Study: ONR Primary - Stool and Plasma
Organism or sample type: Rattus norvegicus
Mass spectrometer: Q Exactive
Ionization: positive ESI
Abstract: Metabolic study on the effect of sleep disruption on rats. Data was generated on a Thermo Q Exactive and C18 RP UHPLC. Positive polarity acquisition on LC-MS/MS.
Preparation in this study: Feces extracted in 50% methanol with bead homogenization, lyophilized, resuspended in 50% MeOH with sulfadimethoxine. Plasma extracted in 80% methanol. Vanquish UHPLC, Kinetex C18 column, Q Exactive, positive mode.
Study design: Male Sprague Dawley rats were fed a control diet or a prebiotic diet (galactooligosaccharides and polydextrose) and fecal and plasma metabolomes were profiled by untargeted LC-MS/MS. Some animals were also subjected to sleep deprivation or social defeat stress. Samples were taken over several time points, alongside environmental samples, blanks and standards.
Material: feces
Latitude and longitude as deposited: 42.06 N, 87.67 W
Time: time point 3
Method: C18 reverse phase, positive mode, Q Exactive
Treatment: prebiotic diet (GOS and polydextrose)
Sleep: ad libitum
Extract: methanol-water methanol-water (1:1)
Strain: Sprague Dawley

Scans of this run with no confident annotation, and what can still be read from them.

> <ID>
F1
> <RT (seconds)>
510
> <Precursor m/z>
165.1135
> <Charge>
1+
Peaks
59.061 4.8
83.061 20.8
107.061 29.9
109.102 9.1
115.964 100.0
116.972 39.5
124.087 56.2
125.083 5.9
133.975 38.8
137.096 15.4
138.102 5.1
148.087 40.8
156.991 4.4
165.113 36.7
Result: Tentative composition C8H13N4+.

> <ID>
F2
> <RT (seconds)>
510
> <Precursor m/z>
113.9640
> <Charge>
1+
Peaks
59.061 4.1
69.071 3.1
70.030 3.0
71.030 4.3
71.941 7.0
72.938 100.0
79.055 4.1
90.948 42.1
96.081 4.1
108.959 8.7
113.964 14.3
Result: Probably not a sample metabolite as such: iron adduct ion, FeC2H4NO+. Estimated probability 0.97.

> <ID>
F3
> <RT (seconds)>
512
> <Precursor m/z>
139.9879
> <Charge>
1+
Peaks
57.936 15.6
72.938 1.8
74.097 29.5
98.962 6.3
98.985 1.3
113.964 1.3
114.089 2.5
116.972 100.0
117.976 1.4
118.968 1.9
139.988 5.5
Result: Reads as inorganic or metal-containing ion. A better scan would help confirm this. Estimated probability 0.78.

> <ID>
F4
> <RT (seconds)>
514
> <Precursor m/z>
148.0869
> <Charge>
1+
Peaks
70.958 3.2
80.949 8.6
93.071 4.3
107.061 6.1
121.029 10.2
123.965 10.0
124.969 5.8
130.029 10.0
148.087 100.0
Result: Tentative composition C8H10N3+.

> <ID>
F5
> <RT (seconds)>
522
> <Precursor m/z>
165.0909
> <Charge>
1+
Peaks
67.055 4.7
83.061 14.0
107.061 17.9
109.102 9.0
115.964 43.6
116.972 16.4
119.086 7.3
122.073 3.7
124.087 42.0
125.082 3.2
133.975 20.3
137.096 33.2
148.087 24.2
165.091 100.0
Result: Tentative composition C10H13O2+.

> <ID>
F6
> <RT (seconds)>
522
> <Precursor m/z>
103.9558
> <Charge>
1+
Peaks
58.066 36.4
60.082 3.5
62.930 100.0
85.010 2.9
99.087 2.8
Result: Reads as inorganic or metal-containing ion. A better scan would help confirm this. Estimated probability 0.76.

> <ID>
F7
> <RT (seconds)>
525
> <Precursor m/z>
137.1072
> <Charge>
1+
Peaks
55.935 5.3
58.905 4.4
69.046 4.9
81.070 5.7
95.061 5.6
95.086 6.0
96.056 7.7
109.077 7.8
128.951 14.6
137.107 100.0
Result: Tentative composition C8H13N2+.

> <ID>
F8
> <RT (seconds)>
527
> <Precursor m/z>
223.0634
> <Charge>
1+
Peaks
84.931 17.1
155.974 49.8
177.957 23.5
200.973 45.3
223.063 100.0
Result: Reads as metal adduct ion. Estimated probability 0.56.

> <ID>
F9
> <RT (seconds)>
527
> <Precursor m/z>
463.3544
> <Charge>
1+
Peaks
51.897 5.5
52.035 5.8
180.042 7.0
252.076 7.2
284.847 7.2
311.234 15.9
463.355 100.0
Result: Tentative composition C30H48NaO2+. A better scan would help confirm this.

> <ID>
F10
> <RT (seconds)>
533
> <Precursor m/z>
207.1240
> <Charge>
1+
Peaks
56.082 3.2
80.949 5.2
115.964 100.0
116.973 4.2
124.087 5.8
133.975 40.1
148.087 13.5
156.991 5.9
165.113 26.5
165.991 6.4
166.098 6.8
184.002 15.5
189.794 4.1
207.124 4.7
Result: Ion formula C10H15N4O+; adduct and structure open. This ion alone may not settle the call. Some main peaks are unassigned, so the spectrum may be mixed.

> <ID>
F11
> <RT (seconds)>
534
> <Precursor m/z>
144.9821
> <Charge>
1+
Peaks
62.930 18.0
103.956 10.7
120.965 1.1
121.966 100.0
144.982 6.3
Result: Reads as inorganic or metal-containing ion. Estimated probability 0.80.

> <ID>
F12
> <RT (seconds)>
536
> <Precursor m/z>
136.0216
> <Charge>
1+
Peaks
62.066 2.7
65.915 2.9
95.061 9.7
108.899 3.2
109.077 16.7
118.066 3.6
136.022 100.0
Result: Formula: undetermined. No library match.

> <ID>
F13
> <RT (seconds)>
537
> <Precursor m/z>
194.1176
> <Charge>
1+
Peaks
57.071 3.7 = C4H9+
58.066 20.2 = C3H8N+
59.009 2.6
70.080 3.3
89.060 6.3
96.868 3.4
111.969 3.2
135.044 59.7 = C8H7O2+
194.118 100.0 = C11H16NO2+ (precursor)
Result: [M]+ of C11H16NO2; best candidate, uncertain: (4-carboxyphenyl)methyl-trimethylazanium, C[N+](C)(C)Cc1ccc(C(=O)O)cc1. Estimated probability 0.56.
Possible structures for C11H16NO2 [M]+ (probability): (4-carboxyphenyl)methyl-trimethylazanium, C[N+](C)(C)Cc1ccc(C(=O)O)cc1 (0.56); (3-carboxyphenyl)methyl-trimethylazanium, C[N+](C)(C)Cc1cccc(C(=O)O)c1 (0.06); none of these (0.38)

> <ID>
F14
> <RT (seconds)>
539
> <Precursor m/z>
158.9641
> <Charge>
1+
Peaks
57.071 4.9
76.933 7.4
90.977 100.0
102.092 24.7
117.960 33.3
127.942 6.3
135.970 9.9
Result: Reads as inorganic or metal-containing ion. A better scan would help confirm this. Estimated probability 0.78.

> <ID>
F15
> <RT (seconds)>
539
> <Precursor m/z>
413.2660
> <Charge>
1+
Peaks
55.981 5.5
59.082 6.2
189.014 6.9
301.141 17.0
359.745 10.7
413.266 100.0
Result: [M+Na]+ of C24H38O4; a weak lead is Diisooctyl phthalate, CC(C)CCCCCOC(=O)c1ccccc1C(=O)OCCCCCC(C)C or something close to it.
